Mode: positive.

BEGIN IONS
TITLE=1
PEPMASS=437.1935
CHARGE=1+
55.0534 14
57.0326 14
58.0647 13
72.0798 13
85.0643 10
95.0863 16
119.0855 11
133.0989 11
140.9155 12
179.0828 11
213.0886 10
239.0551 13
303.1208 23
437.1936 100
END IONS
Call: Tentatively Eplerenone, COC(=O)C1CC2=CC(=O)CCC2(C)C23OC2CC2(C)C(CCC24CCC(=O)O4)C13 (C24H30O6, [M+Na]+). Observed at 73 s.
Peak assignments: 55.0534 C4H7+; 57.0326 C3H5O+; 85.0643 C5H9O+; 95.0863 C7H11+; 119.0855 C9H11+; 213.0886 C12H14NaO2+; 239.0551 C11H11O6+; 437.1936 C24H30NaO6+ precursor
Candidates for C24H30O6 [M+Na]+, with the chance of each: Eplerenone, COC(=O)C1CC2=CC(=O)CCC2(C)C23OC2CC2(C)C(CCC24CCC(=O)O4)C13, p=0.57; something else, p=0.43

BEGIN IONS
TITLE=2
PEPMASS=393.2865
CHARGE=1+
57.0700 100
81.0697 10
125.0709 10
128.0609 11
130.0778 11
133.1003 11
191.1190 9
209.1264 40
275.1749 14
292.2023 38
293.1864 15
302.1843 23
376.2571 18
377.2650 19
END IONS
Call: Tentatively CC(C)(C)C(=O)Nc1cc(NC(=O)C(C)(C)C)cc(NC(=O)C(C)(C)C)c1 (C21H33N3O3, [M+NH4]+). Observed at 70 s.
Peak assignments: 57.0700 C4H9+; 81.0697 C6H9+; 125.0709 C6H9N2O+; 130.0778 C10H10+•; 133.1003 C10H13+; 275.1749 C16H23N2O2+; 292.2023 C16H26N3O2+; 293.1864 C16H25N2O3+; 376.2571 C21H34N3O3+; 377.2650 C21H35N3O3+•
Candidates for C21H33N3O3 [M+NH4]+, with the chance of each: CC(C)(C)C(=O)Nc1cc(NC(=O)C(C)(C)C)cc(NC(=O)C(C)(C)C)c1, p=0.65; CC(C)(C)C(=O)Nc1cccc(NC(=O)C(C)(C)C)c1NC(=O)C(C)(C)C, p=0.04; something else, p=0.31

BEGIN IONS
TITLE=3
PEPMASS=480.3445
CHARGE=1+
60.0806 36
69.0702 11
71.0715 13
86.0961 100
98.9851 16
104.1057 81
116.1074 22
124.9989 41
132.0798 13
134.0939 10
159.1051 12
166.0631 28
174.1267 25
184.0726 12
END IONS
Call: C24H51NO6P+; most likely C24H50NO6P as [M+H]+. No structure assigned. Observed at 105 s.
Peak assignments: 60.0806 C3H10N+; 69.0702 C5H9+; 86.0961 C5H12N+; 98.9851 H4O4P+; 116.1074 C6H14NO+; 124.9989 C2H6O4P+; 132.0798 C9H10N+; 159.1051 C11H13N+•; 166.0631 C5H13NO3P+; 174.1267 C12H16N+; 184.0726 C5H15NO4P+

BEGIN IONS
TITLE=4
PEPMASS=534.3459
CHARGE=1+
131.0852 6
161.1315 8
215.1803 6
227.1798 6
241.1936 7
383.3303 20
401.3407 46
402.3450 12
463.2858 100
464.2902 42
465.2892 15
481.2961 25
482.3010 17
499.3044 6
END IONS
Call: Best ion formula, uncertain: C27H52NO7S+. This scan alone may not settle the call. Observed at 59 s.

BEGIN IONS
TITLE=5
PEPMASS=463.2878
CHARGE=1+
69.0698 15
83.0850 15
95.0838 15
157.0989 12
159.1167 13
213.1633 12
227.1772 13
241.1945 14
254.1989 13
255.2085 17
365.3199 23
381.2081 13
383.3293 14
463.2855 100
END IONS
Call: Best ion formula, uncertain: C27H43O4S+. Observed at 58 s.
Peak assignments: 69.0698 C5H9+; 83.0850 C6H11+; 159.1167 C12H15+; 213.1633 C16H21+; 241.1945 C18H25+; 365.3199 C27H41+; 381.2081 C21H33O4S+; 383.3293 C27H43O+; 463.2855 C27H43O4S+ precursor

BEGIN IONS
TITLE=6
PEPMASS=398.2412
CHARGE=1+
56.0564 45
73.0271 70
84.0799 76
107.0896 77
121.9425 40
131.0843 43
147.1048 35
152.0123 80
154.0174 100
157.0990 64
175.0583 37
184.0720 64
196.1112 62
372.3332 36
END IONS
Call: Low-mass fragments fit 84.0799 C5H10N+. Formula: undetermined. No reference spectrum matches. Observed at 68 s.

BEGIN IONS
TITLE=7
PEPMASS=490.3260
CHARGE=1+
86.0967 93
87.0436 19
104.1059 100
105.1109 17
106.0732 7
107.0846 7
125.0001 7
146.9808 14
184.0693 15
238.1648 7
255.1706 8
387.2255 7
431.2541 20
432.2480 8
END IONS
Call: A weak lead: LPC O-15:0, C23H50NO6P, [M+Na]+. Observed at 104 s.
Peak assignments: 86.0967 C5H12N+; 87.0436 C4H7O2+; 104.1059 C5H14NO+; 107.0846 C8H11+; 146.9808 C2H5NaO4P+; 387.2255 C18H37NaO5P+; 431.2541 C20H41NaO6P+; 432.2480 C19H40NNaO6P+

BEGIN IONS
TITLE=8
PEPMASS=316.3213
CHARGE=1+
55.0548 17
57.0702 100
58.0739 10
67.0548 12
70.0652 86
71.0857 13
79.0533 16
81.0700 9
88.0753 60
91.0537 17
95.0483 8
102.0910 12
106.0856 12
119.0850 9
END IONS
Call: C19H42NO2+; most likely C19H41NO2 as [M+H]+. No structure assigned. Observed at 75 s.
Peak assignments: 55.0548 C4H7+; 57.0702 C4H9+; 67.0548 C5H7+; 70.0652 C4H8N+; 71.0857 C5H11+; 79.0533 C6H7+; 81.0700 C6H9+; 88.0753 C4H10NO+; 102.0910 C5H12NO+; 106.0856 C4H12NO2+
Candidates, with the chance of each: 2-[2-hydroxyethyl(pentadecyl)amino]ethanol, CCCCCCCCCCCCCCCN(CCO)CCO as [M+H]+, p=0.20; Methyl stearate, CCCCCCCCCCCCCCCCCC(=O)OC as [M+NH4]+, p=0.07; FA 19:0, CCCCCCCCCCCCCCCCCCC(=O)O as [M+NH4]+, p=0.06; something else, p=0.67

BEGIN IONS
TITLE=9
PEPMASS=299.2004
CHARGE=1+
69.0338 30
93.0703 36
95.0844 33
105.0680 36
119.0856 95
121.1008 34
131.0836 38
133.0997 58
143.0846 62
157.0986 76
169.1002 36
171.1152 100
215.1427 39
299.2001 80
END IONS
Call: Composition C20H27O2+; not identified further. Observed at 84 s.

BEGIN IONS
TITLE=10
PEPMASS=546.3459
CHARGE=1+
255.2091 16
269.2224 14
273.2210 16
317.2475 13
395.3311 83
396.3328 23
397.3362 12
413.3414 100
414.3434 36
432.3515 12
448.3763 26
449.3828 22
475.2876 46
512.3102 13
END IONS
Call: Best ion formula, uncertain: C28H52NO7S+. This scan alone may not settle the call. Observed at 62 s.

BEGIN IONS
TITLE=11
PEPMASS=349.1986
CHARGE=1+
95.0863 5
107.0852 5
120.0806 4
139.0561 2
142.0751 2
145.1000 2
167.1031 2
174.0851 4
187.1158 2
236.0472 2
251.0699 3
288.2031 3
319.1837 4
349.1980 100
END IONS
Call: Low-mass fragments fit 120.0806 C8H10N+, 107.0852 C8H11+, 95.0863 C7H11+. Formula: undetermined. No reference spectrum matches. Observed at 100 s.

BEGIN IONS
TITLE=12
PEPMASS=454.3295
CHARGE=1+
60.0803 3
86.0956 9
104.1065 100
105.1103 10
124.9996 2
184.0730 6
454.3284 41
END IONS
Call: Probably LPC O-14:0, C22H48NO6P, as [M+H]+. Observed at 78 s.
Peak assignments: 86.0956 C5H12N+; 104.1065 C5H14NO+; 184.0730 C5H15NO4P+; 454.3284 C22H49NO6P+ precursor

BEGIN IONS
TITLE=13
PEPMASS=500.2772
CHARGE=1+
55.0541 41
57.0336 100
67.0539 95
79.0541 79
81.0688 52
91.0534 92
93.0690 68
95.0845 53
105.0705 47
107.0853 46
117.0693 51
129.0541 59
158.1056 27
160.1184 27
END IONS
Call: Best ion formula, uncertain: C25H43NO7P+. Observed at 67 s.
Peak assignments: 55.0541 C4H7+; 57.0336 C3H5O+; 67.0539 C5H7+; 79.0541 C6H7+; 91.0534 C7H7+; 93.0690 C7H9+; 95.0845 C7H11+; 105.0705 C8H9+; 107.0853 C8H11+; 117.0693 C9H9+; 129.0541 C6H9O3+
Candidates for C25H42NO7P [M+H]+, with the chance of each: CCC=CCC=CCC=CCC=CCC=CCCCC(=O)NCCOP(=O)(O)OCC(O)CO, p=0.14; something else, p=0.86

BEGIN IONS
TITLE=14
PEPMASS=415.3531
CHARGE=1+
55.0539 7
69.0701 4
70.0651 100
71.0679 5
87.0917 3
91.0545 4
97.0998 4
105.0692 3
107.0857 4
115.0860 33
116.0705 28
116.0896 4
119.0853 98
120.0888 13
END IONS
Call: [M+H]+ of C23H46N2O4; a weak lead is CCCCCCCCCCCCCCC(O)CC(=O)NC(CCCCN)C(=O)O or something close to it. This scan alone may not settle the call. Observed at 80 s.
Peak assignments: 55.0539 C4H7+; 70.0651 C4H8N+; 115.0860 C5H11N2O+; 116.0705 C5H10NO2+; 119.0853 C9H11+

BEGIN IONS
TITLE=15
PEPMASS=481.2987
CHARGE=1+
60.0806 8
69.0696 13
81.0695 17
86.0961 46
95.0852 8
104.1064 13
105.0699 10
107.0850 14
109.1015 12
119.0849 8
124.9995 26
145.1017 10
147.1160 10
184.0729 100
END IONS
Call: Low-mass fragments fit 147.1160 C11H15+, 145.1017 C11H13+, 119.0849 C9H11+, 109.1015 C8H13+, 107.0850 C8H11+, 105.0699 C8H9+, 104.1064 C5H14NO+, 95.0852 C7H11+, 86.0961 C5H12N+, 81.0695 C6H9+, 69.0696 C5H9+, 60.0806 C3H10N+. Formula: undetermined. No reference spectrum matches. Observed at 58 s.

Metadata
Species: Tunicata
Acquired on: 6545 Q-TOF LC/MS
Preparation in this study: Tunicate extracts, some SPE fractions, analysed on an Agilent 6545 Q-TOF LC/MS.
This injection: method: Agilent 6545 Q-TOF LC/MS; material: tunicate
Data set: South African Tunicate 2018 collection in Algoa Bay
